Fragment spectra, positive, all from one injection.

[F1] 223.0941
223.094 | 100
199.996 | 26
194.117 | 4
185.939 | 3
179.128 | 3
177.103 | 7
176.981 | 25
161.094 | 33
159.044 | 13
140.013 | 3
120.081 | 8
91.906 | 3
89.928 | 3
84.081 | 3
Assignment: Small ions: 120.081 C8H10N+, 84.081 C5H10N+. Often a marker: 120.081 (phenylalanine immonium); isomers are possible. It comes off at 2.0 min.

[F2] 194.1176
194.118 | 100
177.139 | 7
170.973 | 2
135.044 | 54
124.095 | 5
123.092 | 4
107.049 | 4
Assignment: The ion is C11H16NO2+. This scan alone may not settle the call. It comes off at 1.6 min.
Annotated peaks: m/z 194.118 C11H16NO2+ precursor | m/z 135.044 C8H7O2+ | m/z 107.049 C7H7O+

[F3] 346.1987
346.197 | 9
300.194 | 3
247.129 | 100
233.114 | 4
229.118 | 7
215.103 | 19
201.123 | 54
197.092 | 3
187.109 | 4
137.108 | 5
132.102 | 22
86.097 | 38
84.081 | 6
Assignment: Ion formula probably C15H28N3O6+. It comes off at 1.6 min.
Annotated peaks: m/z 346.197 C15H28N3O6+ precursor | m/z 247.129 C10H19N2O5+ | m/z 229.118 C10H17N2O4+ | m/z 215.103 C9H15N2O4+ | m/z 201.123 C9H17N2O3+ | m/z 137.108 C8H13N2+ | m/z 132.102 C6H14NO2+ | m/z 86.097 C5H12N+ | m/z 84.081 C5H10N+
Possible structures for C15H27N3O6 [M+H]+ (probability): Leu-Asp-Val, CC(C)CC(N)C(=O)NC(CC(=O)O)C(=O)NC(C(=O)O)C(C)C: 4% | Ile-Asp-Val, CCC(C)C(N)C(=O)NC(CC(=O)O)C(=O)NC(C(=O)O)C(C)C: 4% | Val-Asp-Ile, CCC(C)C(NC(=O)C(CC(=O)O)NC(=O)C(N)C(C)C)C(=O)O: 4% | Val-Asp-Leu, CC(C)CC(NC(=O)C(CC(=O)O)NC(=O)C(N)C(C)C)C(=O)O: 3% | none of these: 85%

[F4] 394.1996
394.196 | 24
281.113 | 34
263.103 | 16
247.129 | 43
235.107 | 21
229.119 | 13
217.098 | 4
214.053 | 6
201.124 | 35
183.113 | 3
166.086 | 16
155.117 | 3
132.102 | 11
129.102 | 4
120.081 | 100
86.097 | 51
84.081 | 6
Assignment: C19H28N3O6+; most likely C19H27N3O6 as [M+H]+. No structure assigned. Class: Polypeptides. It comes off at 2.2 min.
Annotated peaks: m/z 394.196 C19H28N3O6+ precursor | m/z 281.113 C13H17N2O5+ | m/z 263.103 C13H15N2O4+ | m/z 247.129 C10H19N2O5+ | m/z 235.107 C12H15N2O3+ | m/z 229.119 C10H17N2O4+ | m/z 201.124 C9H17N2O3+ | m/z 166.086 C9H12NO2+ | m/z 132.102 C6H14NO2+ | m/z 129.102 C6H13N2O+ | m/z 120.081 C8H10N+ | m/z 86.097 C5H12N+ | m/z 84.081 C5H10N+
Possible structures for C19H27N3O6 [M+H]+ (probability): Phe-Asp-Ile, CCC(C)C(NC(=O)C(CC(=O)O)NC(=O)C(N)Cc1ccccc1)C(=O)O: 19% | Phe-Asp-Leu, CC(C)CC(NC(=O)C(CC(=O)O)NC(=O)C(N)Cc1ccccc1)C(=O)O: 13% | none of these: 68%

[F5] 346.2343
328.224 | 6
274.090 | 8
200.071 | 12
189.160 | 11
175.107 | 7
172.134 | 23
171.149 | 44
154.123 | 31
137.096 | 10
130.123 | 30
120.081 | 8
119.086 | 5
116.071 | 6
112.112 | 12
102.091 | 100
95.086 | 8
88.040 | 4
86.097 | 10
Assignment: C16H32N3O5+; most likely C16H31N3O5 as [M+H]+. No structure assigned. Class: Carboxylic acids and derivatives. It comes off at 2.5 min.
Annotated peaks: m/z 328.224 C16H30N3O4+ | m/z 189.160 C9H21N2O2+ | m/z 175.107 C7H15N2O3+ | m/z 172.134 C9H18NO2+ | m/z 171.149 C9H19N2O+ | m/z 154.123 C9H16NO+ | m/z 137.096 C9H13O+ | m/z 130.123 C7H16NO+ | m/z 120.081 C8H10N+ | m/z 119.086 C9H11+ | m/z 116.071 C5H10NO2+ | m/z 112.112 C7H14N+ | m/z 102.091 C5H12NO+ | m/z 95.086 C7H11+ | m/z 88.040 C3H6NO2+ | m/z 86.097 C5H12N+

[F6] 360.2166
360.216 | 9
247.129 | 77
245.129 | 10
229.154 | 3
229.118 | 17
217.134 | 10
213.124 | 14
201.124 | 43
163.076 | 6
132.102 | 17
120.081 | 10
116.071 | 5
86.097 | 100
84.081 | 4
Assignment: Small ions: 132.102 C6H14NO2+, 120.081 C8H10N+, 116.071 C5H10NO2+, 86.097 C5H12N+. Often a marker: 86.097 (leucine or isoleucine immonium); isomers are possible. It comes off at 2.2 min.

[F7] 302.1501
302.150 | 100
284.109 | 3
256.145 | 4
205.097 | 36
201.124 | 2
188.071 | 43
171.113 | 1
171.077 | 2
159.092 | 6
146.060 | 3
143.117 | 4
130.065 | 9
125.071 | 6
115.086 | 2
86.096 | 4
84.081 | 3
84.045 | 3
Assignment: [M+H]+ of C16H19N3O3; a weak lead is prolyltryptophan, O=C(O)C(Cc1c[nH]c2ccccc12)NC(=O)C1CCCN1 or something close to it. Class: Carboxylic acids and derivatives. It comes off at 1.9 min.
Annotated peaks: m/z 302.150 C16H20N3O3+ precursor | m/z 256.145 C15H18N3O+ | m/z 205.097 C11H13N2O2+ | m/z 188.071 C11H10NO2+ | m/z 159.092 C10H11N2+ | m/z 146.060 C9H8NO+ | m/z 143.117 C7H15N2O+ | m/z 130.065 C9H8N+ | m/z 125.071 C6H9N2O+ | m/z 86.096 C5H12N+ | m/z 84.081 C5H10N+ | m/z 84.045 C4H6NO+
Possible structures for C16H19N3O3 [M+H]+ (probability): prolyltryptophan, O=C(O)C(Cc1c[nH]c2ccccc12)NC(=O)C1CCCN1: 69% | none of these: 31%

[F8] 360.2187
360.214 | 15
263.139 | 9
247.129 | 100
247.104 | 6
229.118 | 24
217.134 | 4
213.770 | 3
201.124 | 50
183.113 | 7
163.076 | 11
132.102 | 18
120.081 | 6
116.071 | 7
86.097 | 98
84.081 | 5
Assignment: Small ions: 120.081 C8H10N+, 116.071 C5H10NO2+, 86.097 C5H12N+, 84.081 C5H10N+. Often a marker: 86.097 (leucine or isoleucine immonium); isomers are possible. It comes off at 2.1 min.

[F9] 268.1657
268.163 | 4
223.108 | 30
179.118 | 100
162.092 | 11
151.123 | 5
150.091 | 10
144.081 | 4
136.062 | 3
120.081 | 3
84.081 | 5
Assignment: Ion formula probably C13H22N3O3+. It comes off at 1.7 min.
Annotated peaks: m/z 268.163 C13H22N3O3+ precursor | m/z 223.108 C11H15N2O3+ | m/z 179.118 C10H15N2O+ | m/z 162.092 C10H12NO+ | m/z 151.123 C9H15N2+ | m/z 150.091 C9H12NO+ | m/z 144.081 C10H10N+ | m/z 84.081 C5H10N+

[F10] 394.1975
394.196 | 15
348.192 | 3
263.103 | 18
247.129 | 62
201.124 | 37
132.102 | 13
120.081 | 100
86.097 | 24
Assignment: [M+H]+ of C19H27N3O6; a weak lead is Phe-Leu-Asp, CC(C)CC(NC(=O)C(N)Cc1ccccc1)C(=O)NC(CC(=O)O)C(=O)O or something close to it. Class: Carboxylic acids and derivatives. It comes off at 2.3 min.
Annotated peaks: m/z 394.196 C19H28N3O6+ precursor | m/z 263.103 C13H15N2O4+ | m/z 247.129 C10H19N2O5+ | m/z 201.124 C9H17N2O3+ | m/z 132.102 C6H14NO2+ | m/z 120.081 C8H10N+ | m/z 86.097 C5H12N+

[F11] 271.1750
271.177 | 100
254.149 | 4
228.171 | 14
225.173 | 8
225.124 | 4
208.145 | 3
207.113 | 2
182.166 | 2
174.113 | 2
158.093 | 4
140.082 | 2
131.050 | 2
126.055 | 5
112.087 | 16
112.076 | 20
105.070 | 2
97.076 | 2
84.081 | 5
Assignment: Precursor loses NH3 to 254.149. Small ions: 174.113 C8H16NO3+, 112.076 C6H10NO+, 97.076 C5H9N2+, 84.081 C5H10N+. Often a marker: 84.081 (lysine or pipecolate immonium); isomers are possible. It comes off at 1.5 min.

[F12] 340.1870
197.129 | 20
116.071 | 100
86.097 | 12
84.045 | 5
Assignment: [M+H]+ of C16H25N3O5; a weak lead is CCC(C)C(NC(=O)C1CCC(=O)N1)C(=O)N1CCCC1C(=O)O or something close to it. It comes off at 2.3 min.
Annotated peaks: m/z 197.129 C10H17N2O2+ | m/z 116.071 C5H10NO2+ | m/z 86.097 C5H12N+ | m/z 84.045 C4H6NO+
Possible structures for C16H25N3O5 [M+H]+ (probability): CCC(C)C(NC(=O)C1CCC(=O)N1)C(=O)N1CCCC1C(=O)O: 59% | CC(C)CC(NC(=O)C1CCC(=O)N1)C(=O)N1CCCC1C(=O)O: 11% | none of these: 30%

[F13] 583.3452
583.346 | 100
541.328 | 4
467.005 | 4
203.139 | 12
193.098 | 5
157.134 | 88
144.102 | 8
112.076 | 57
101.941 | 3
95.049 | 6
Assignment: Small ions: 157.134 C8H17N2O+, 112.076 C6H10NO+, 95.049 C6H7O+. Tentative formulas, best first: C27H47N6O8+ (83% of fragment height). It comes off at 1.5 min.

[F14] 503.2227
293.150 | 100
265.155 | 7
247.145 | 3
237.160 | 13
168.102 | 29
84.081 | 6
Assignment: Tentative formulas, best first: C22H35N2O11+ (96% of fragment height). Top candidate: [M+H]+ of C22H34N2O11. Under C22H35N2O11+: peaks explained: 293.150 C15H21N2O4+, 265.155 C14H21N2O3+, 237.160 C13H21N2O2+, 168.102 C9H14NO2+, 84.081 C5H10N+. It comes off at 2.4 min.

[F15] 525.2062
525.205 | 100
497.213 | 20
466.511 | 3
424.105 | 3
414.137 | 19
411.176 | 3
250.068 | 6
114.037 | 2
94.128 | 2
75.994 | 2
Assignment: Precursor loses CO to 497.213. Tentative formulas, best first: C28H33N2O6S+ (77% of fragment height). It comes off at 2.3 min.

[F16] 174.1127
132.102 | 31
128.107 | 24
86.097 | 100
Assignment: [M+H]+ of C8H15NO3; a weak lead is N-acetyl-l-leucine, CC(=O)NC(CC(C)C)C(=O)O or something close to it. Class: Carboxylic acids and derivatives. It comes off at 2.0 min.
Annotated peaks: m/z 132.102 C6H14NO2+ | m/z 128.107 C7H14NO+ | m/z 86.097 C5H12N+
Possible structures for C8H15NO3 [M+H]+ (probability): N-acetyl-l-leucine, CC(=O)NC(CC(C)C)C(=O)O: 63% | N-Acetyl-allo-isoleucine, CCC(C)C(NC(C)=O)C(=O)O: 6% | N-acetyl-d-norleucine, CCCCC(NC(C)=O)C(=O)O: 6% | none of these: 25%

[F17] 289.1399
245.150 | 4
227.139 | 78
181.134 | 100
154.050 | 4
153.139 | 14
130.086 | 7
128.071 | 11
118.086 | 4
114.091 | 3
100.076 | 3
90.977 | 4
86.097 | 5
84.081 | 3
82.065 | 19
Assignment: Ion formula probably C12H21N2O6+. It comes off at 1.6 min.
Annotated peaks: m/z 227.139 C11H19N2O3+ | m/z 181.134 C10H17N2O+ | m/z 153.139 C9H17N2+ | m/z 130.086 C6H12NO2+ | m/z 128.071 C6H10NO2+ | m/z 86.097 C5H12N+ | m/z 82.065 C5H8N+

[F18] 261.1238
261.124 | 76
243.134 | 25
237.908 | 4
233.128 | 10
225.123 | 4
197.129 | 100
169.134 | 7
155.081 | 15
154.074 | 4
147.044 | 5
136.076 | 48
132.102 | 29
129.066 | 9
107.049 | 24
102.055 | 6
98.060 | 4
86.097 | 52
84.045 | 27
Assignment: The ion is C14H17N2O3+. Class: Carboxylic acids and derivatives. It comes off at 1.4 min.
Annotated peaks: m/z 261.124 C14H17N2O3+ precursor | m/z 233.128 C13H17N2O2+ | m/z 155.081 C7H11N2O2+ | m/z 147.044 C9H7O2+ | m/z 136.076 C8H10NO+ | m/z 129.066 C5H9N2O2+ | m/z 107.049 C7H7O+ | m/z 102.055 C4H8NO2+ | m/z 98.060 C5H8NO+ | m/z 86.097 C5H12N+ | m/z 84.045 C4H6NO+

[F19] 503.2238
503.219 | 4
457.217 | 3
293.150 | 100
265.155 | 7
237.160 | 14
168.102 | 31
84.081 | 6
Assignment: Tentative formulas, best first: C22H35N2O11+ (100% of fragment height); C26H35N2O6S+ (100% of fragment height). Top candidate: [M+H]+ of C22H34N2O11. Under C22H35N2O11+: fragments: 293.150 C15H21N2O4+, 265.155 C14H21N2O3+, 237.160 C13H21N2O2+, 168.102 C9H14NO2+, 84.081 C5H10N+. It comes off at 2.1 min.

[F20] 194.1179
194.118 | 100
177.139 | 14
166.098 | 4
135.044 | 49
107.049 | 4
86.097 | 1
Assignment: The ion is C11H16NO2+. This scan alone may not settle the call. It comes off at 1.4 min.
Annotated peaks: m/z 194.118 C11H16NO2+ precursor | m/z 135.044 C8H7O2+ | m/z 107.049 C7H7O+

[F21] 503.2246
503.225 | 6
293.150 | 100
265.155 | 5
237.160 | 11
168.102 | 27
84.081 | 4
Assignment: Tentative formulas, best first: C22H35N2O11+ (100% of fragment height). Top candidate: [M+H]+ of C22H34N2O11. Under C22H35N2O11+: fragment formulas: 293.150 C15H21N2O4+, 265.155 C14H21N2O3+, 237.160 C13H21N2O2+, 168.102 C9H14NO2+, 84.081 C5H10N+. It comes off at 2.3 min.

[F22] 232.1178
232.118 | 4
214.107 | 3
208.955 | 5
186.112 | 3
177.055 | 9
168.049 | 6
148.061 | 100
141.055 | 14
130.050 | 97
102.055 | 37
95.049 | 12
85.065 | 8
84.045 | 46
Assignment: C10H18NO5+; most likely C10H17NO5 as [M+H]+. No structure assigned. Class: Carboxylic acids and derivatives. It comes off at 1.5 min.
Annotated peaks: m/z 232.118 C10H18NO5+ precursor | m/z 148.061 C5H10NO4+ | m/z 141.055 C7H9O3+ | m/z 130.050 C5H8NO3+ | m/z 102.055 C4H8NO2+ | m/z 95.049 C6H7O+ | m/z 85.065 C5H9O+ | m/z 84.045 C4H6NO+
Possible structures for C10H17NO5 [M+H]+ (probability): CC(C)CC(=O)NC(CCC(=O)O)C(=O)O: 14% | Glu-C5:0, CCCCC(=O)NC(CCC(=O)O)C(=O)O (in silico): 4% | none of these: 82%

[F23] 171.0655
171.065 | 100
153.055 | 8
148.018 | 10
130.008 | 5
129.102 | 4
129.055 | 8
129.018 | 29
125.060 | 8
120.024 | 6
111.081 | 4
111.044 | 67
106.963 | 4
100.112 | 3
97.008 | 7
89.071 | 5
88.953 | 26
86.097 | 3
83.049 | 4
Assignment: C8H11O4+; most likely C8H10O4 as [M+H]+. No structure assigned. This scan alone may not settle the call. It comes off at 1.6 min.
Annotated peaks: m/z 171.065 C8H11O4+ precursor | m/z 153.055 C8H9O3+ | m/z 129.055 C6H9O3+ | m/z 129.018 C5H5O4+ | m/z 125.060 C7H9O2+ | m/z 111.044 C6H7O2+ | m/z 83.049 C5H7O+
Possible structures for C8H10O4 [M+H]+ (probability): 3-acetyl-6-methyloxane-2,4-dione, CC(=O)C1C(=O)CC(C)OC1=O: 12% | none of these: 88%

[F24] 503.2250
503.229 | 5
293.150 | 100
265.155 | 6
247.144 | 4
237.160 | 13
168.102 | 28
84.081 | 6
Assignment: Tentative formulas, best first: C22H35N2O11+ (90% of fragment height); C23H39N2O6S2+ (90% of fragment height). Top candidate: [M+H]+ of C22H34N2O11. Under C22H35N2O11+: main product ions: 293.150 C15H21N2O4+, 265.155 C14H21N2O3+, 247.144 C14H19N2O2+, 237.160 C13H21N2O2+, 168.102 C9H14NO2+, 84.081 C5H10N+. It comes off at 2.5 min.

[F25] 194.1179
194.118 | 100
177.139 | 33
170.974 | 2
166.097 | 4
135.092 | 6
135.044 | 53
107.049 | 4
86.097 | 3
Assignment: The ion is C11H16NO2+. This scan alone may not settle the call. It comes off at 1.5 min.
Annotated peaks: m/z 194.118 C11H16NO2+ precursor | m/z 135.044 C8H7O2+ | m/z 107.049 C7H7O+ | m/z 86.097 C5H12N+

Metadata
Source: Bacillus subtilis
MS platform: Q Exactive
Study: Bacillus-Fungus interaction IV
